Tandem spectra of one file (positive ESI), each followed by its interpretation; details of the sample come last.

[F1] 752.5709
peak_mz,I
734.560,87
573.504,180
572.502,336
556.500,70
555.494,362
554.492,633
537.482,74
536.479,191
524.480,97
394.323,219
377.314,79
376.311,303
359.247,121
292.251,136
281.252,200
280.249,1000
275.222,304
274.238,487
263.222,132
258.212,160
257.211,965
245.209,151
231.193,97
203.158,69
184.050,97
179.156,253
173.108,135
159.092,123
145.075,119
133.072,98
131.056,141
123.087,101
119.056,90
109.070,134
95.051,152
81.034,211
Tentative composition C43H78NO9+. This ion alone may not settle the call. tR 562 s.
Peaks:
81.034 = C5H5O+
257.211 = C15H29O3+
263.222 = C14H31O4+
274.238 = C15H32NO3+
275.222 = C15H31O4+
359.247 = C22H33NO3+•
376.311 = C28H40+•
394.323 = C28H42O+•
554.492 = C37H64NO2+
555.494 = C41H63+
572.502 = C37H66NO3+
573.504 = C41H65O+

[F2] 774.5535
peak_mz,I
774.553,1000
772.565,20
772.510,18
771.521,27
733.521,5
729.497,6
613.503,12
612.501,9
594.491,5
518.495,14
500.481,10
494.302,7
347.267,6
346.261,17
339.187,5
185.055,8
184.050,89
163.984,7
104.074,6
Likely the lipid HexCer 37:4;O3 (C43H77NO9, [M+Na]+). This scan alone may not settle the call. tR 562 s.
Peaks:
184.050 = C10H9NaO2+•
612.501 = C39H66NO4+
733.521 = C41H74NaO9+ loss of C2H3N
774.553 = C43H77NNaO9+ precursor

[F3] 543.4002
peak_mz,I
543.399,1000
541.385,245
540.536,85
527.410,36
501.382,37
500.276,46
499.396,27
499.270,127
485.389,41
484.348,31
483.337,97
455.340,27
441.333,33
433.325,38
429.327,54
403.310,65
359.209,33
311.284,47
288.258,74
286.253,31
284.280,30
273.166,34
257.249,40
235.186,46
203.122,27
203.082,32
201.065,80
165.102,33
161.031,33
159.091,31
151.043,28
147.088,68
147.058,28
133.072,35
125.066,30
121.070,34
Small ions: 165.102 C9H13N2O+. tR 569 s.

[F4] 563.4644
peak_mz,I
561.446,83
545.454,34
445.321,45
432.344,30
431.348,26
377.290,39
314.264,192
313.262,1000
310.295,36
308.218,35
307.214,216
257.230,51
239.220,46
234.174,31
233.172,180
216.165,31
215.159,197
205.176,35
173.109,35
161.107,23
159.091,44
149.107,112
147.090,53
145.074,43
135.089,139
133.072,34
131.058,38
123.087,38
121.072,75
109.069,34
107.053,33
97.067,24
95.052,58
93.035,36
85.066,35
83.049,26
Tentative formulas, best first: C30H63N2O7+ (score 0.72, explains 45%). Top candidate: [M+H]+ of C30H62N2O7. Small ions: 149.107 C9H13N2+. tR 574 s.

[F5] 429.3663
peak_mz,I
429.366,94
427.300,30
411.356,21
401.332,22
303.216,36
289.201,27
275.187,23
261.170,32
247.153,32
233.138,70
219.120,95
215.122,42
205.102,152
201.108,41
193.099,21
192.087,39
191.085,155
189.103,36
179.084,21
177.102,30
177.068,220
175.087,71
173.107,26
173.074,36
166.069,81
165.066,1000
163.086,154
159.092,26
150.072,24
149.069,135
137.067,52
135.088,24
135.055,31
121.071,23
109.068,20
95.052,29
No annotation. tR 582 s.

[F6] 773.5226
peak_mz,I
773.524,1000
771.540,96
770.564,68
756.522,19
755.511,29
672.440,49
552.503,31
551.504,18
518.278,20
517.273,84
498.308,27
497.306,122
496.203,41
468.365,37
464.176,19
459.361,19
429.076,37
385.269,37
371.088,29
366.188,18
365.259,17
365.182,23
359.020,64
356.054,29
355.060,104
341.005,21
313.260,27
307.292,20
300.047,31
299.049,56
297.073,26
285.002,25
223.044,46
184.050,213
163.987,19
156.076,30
Precursor loses H2O to 755.511. Small ions: 156.076 C6H10N3O2+. tR 583 s.

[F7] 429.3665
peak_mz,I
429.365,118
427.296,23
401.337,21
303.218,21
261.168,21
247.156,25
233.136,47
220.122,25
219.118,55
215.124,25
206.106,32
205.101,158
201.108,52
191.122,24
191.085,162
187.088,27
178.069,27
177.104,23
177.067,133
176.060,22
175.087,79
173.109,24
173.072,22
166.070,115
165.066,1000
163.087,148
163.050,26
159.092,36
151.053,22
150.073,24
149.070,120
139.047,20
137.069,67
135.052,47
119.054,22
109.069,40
Not annotated. tR 593 s.

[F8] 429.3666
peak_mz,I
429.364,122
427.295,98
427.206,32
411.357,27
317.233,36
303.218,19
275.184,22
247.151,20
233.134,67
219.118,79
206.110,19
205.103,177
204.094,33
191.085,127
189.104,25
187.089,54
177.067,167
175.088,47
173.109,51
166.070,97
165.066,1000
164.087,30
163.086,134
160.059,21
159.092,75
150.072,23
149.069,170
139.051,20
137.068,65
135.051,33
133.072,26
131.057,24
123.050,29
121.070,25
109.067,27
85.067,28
No confident match or formula. tR 595 s.

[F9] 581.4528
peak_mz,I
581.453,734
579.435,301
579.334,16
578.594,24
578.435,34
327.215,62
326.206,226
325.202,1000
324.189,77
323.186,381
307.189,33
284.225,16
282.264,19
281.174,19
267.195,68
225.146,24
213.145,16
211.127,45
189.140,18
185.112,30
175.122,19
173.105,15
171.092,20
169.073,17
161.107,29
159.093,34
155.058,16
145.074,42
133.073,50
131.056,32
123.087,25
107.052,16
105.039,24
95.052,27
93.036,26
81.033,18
Tentative formulas, best first: C33H61N2O6+ (score 0.13, explains 52%). tR 595 s.

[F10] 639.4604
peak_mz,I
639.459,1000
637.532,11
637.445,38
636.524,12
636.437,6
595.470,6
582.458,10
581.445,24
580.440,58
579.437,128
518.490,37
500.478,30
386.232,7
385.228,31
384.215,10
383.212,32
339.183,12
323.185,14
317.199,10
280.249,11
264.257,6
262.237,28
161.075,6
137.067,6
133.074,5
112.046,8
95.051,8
Tentative composition C38H64NaO6+. tR 598 s.

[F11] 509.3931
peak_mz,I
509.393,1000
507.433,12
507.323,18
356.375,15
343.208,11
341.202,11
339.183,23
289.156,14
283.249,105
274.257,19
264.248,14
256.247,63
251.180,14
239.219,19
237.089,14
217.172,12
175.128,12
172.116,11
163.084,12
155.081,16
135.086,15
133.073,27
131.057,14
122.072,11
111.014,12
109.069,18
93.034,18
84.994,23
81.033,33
Small ions: 155.081 C7H11N2O2+, 93.034 C6H5O+, 81.033 C5H5O+. tR 599 s.

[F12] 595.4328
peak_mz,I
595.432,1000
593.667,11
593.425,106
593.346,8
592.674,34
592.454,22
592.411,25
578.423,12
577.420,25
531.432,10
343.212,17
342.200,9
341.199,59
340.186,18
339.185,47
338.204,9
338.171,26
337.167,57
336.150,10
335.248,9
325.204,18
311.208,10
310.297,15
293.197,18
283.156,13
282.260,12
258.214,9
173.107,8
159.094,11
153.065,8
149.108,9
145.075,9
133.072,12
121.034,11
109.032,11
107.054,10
Precursor loses H2O to 577.420. Small ions: 173.107 C11H13N2+. tR 601 s.

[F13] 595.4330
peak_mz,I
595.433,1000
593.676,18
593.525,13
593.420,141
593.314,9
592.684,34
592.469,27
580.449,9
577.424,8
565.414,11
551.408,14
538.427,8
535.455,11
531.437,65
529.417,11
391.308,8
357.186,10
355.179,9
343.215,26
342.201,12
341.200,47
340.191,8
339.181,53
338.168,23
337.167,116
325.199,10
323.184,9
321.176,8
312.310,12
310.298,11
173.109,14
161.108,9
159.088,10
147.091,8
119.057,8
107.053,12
Small ions: 161.108 C10H13N2+. tR 605 s.

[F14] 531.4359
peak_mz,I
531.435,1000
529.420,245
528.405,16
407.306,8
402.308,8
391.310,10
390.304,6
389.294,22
Tentative formulas, best first: C29H59N2O6+ (score 0.09, explains 52%). tR 608 s.

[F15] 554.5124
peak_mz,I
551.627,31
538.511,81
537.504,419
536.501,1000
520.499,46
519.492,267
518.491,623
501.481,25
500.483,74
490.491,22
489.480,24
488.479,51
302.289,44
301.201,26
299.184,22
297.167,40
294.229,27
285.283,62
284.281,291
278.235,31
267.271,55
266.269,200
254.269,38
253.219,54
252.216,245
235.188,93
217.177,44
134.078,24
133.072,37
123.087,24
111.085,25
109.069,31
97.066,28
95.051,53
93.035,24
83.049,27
Precursor loses H2O to 536.501, 2 H2O to 518.491. tR 611 s.

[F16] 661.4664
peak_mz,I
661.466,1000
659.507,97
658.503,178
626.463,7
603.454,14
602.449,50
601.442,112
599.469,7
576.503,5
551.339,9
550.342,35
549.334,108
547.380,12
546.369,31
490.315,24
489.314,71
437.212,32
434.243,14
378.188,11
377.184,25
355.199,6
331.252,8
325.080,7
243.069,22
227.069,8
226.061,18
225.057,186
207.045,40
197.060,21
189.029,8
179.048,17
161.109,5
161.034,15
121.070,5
Tentative composition C37H66NaO8+. tR 611 s.

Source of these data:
Species: Sarcophyton glaucum
MS platform: maXis
Preparation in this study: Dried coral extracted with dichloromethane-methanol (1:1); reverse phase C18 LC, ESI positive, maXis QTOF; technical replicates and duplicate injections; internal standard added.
This injection: strain: S. glaucum clade D; material: soft coral crude extract; latitude and longitude as deposited: 7.70 N, 134.56 E; method: C18 reverse phase, ESI positive, maXis; extract: dichloromethane-methanol (1:1)
Study: Sarcophyton coral samples from Palau
MassIVE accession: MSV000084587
